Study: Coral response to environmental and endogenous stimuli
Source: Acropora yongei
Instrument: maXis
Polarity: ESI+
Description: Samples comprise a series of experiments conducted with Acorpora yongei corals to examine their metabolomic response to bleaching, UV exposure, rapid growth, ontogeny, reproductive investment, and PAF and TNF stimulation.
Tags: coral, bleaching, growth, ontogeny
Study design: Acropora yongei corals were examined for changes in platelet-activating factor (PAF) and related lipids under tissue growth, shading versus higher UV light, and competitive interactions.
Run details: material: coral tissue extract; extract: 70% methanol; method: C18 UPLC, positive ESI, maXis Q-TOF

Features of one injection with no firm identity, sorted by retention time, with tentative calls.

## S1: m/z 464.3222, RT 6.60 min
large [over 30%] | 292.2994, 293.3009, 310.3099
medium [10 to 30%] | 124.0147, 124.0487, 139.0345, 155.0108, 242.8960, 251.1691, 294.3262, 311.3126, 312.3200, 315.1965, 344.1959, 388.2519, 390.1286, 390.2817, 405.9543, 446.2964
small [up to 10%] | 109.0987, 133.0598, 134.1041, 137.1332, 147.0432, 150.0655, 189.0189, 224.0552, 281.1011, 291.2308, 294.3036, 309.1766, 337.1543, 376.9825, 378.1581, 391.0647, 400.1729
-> Tentative composition C27H46NO3S+. This spectrum alone may not be enough to confirm it. Confidence 0.58.
Peaks:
390.2817 = C24H40NOS+
310.3099 = C20H40NO+
292.2994 = C20H38N+
291.2308 = C19H31O2+
251.1691 = C12H27O3S+
147.0432 = C9H7O2+
137.1332 = C10H17+

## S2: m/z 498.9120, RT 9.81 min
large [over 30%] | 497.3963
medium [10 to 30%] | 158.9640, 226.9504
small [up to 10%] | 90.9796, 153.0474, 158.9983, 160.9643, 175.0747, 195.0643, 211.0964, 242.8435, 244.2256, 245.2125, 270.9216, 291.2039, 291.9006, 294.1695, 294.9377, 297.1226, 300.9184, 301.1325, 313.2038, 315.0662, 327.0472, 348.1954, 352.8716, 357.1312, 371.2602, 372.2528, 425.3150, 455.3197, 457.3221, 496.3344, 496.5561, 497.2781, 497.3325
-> Reads as inorganic or metal-containing ion. A better scan would help confirm this. Confidence 0.59.

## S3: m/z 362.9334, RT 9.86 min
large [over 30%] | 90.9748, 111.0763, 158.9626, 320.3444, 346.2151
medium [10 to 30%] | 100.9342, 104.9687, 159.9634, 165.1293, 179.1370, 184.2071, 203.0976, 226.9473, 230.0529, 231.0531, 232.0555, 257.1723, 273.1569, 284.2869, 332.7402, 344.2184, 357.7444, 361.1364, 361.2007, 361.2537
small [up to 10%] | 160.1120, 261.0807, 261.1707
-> Reads as inorganic or metal-containing ion. A better scan would help confirm this. Confidence 0.73.

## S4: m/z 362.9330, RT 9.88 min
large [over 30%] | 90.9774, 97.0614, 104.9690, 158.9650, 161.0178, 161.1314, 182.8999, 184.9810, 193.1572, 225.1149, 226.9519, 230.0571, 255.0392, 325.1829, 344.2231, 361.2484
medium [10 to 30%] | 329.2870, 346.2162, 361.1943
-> Reads as inorganic or metal-containing ion. A better scan would help confirm this. Confidence 0.73.

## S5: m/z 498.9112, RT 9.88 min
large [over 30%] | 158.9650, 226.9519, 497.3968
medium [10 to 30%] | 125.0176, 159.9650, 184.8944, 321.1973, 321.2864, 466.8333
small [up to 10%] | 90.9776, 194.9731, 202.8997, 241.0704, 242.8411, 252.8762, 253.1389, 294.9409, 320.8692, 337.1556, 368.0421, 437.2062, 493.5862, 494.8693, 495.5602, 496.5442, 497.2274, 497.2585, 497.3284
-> Reads as inorganic or metal-containing ion. A better scan would help confirm this. Confidence 0.67.

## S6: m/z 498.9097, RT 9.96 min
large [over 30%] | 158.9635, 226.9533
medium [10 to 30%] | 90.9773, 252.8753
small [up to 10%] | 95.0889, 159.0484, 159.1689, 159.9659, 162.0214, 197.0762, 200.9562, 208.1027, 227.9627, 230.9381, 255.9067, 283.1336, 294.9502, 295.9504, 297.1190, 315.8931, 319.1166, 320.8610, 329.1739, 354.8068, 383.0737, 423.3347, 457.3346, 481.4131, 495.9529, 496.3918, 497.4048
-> Reads as inorganic or metal-containing ion. A better scan would help confirm this. Confidence 0.59.

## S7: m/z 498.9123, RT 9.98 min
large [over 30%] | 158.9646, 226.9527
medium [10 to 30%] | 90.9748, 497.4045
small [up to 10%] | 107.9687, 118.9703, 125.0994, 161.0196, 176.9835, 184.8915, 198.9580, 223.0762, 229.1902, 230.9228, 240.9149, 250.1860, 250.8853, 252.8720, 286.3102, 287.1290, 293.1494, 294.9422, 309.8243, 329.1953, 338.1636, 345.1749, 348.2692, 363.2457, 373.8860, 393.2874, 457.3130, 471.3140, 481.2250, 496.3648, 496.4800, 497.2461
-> Reads as inorganic or metal-containing ion. A better scan would help confirm this. Confidence 0.62.

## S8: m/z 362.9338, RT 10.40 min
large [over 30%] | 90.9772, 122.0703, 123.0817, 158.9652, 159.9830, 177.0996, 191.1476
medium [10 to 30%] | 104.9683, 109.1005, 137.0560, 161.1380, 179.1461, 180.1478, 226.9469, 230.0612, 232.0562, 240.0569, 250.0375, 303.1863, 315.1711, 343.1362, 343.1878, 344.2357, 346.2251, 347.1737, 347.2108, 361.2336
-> Reads as inorganic or metal-containing ion. A better scan would help confirm this. Confidence 0.72.

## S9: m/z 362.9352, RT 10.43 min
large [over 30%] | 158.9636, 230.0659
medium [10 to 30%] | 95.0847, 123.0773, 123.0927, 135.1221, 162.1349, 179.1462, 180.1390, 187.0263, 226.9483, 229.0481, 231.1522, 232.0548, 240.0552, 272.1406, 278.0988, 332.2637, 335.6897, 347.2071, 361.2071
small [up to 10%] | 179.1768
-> Reads as inorganic or metal-containing ion. A better scan would help confirm this. Confidence 0.76.

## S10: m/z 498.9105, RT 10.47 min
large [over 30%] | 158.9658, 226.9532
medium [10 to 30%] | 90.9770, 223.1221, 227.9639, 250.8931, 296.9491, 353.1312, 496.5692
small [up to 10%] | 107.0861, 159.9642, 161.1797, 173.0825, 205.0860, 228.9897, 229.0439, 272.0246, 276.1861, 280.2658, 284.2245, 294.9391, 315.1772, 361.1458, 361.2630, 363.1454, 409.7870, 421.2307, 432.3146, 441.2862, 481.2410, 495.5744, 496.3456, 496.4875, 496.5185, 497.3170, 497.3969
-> Reads as inorganic or metal-containing ion. A better scan would help confirm this. Confidence 0.61.

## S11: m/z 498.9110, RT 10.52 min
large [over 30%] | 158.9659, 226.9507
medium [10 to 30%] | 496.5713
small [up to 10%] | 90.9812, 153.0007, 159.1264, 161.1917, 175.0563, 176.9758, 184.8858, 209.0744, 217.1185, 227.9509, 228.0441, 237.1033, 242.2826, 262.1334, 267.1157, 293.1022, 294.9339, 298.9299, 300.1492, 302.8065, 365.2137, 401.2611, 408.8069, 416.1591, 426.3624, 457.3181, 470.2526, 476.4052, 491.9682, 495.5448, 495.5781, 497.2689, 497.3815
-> Reads as inorganic or metal-containing ion. A better scan would help confirm this. Confidence 0.67.

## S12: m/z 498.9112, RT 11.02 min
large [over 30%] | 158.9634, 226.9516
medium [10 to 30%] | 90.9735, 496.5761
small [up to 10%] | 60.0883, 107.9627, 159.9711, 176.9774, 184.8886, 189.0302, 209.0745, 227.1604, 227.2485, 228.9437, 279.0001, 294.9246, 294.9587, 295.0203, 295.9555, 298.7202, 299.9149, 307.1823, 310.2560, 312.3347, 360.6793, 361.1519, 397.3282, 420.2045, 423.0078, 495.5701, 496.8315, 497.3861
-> Reads as inorganic or metal-containing ion. Confidence 0.80.

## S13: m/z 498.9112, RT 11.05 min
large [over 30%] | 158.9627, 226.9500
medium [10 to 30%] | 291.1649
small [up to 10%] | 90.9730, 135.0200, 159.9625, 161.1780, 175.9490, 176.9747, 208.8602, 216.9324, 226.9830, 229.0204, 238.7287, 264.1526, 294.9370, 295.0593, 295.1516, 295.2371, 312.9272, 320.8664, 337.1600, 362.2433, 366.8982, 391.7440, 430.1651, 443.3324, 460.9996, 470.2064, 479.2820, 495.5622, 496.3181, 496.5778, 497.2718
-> Reads as inorganic or metal-containing ion. A better scan would help confirm this. Confidence 0.78.

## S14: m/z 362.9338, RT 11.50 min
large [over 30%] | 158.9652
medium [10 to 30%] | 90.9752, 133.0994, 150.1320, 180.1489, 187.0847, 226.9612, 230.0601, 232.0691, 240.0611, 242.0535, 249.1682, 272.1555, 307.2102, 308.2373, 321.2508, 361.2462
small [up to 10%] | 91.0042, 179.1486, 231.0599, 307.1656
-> Reads as inorganic or metal-containing ion. A better scan would help confirm this. Confidence 0.72.

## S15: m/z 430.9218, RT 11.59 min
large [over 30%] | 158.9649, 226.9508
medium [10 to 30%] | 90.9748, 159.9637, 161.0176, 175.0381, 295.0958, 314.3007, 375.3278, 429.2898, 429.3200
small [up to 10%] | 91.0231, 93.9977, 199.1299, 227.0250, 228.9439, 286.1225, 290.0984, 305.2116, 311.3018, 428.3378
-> Reads as inorganic or metal-containing ion. A better scan would help confirm this. Confidence 0.73.
